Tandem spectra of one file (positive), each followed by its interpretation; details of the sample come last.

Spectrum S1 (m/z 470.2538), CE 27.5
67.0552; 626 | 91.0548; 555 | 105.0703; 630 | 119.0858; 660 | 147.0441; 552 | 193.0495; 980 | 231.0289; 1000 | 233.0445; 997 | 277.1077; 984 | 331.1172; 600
Main product ions: 233.0445 C12H9O5+, 231.0289 C12H7O5+. Best ion formula, uncertain: C27H36NO6+. (p = 0.85).

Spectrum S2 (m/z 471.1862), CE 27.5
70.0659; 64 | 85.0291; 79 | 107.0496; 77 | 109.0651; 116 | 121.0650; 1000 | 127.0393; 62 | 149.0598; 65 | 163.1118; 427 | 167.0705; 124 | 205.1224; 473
Fragments: 205.1224 C13H17O2+, 121.0650 C8H9O+. Best ion formula, uncertain: C22H31O11+. (p = 0.78).

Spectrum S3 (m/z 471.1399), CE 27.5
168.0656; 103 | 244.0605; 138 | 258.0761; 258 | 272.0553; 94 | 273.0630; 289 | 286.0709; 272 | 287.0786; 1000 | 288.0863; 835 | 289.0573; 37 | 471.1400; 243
Formula candidates: C23H23N2O9+, score 0.74. The first would be C23H22N2O9 as [M+H]+. Assuming C23H23N2O9+: main product ions: 288.0863 C15H14NO5+, 286.0709 C15H12NO5+, 258.0761 C14H12NO4+.

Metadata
Source given for the study: Citrus trifoliata
Instrument: Q Exactive
Study: Reference metabolome of Citrus trifoliata, several tissues, redundant spectra removed
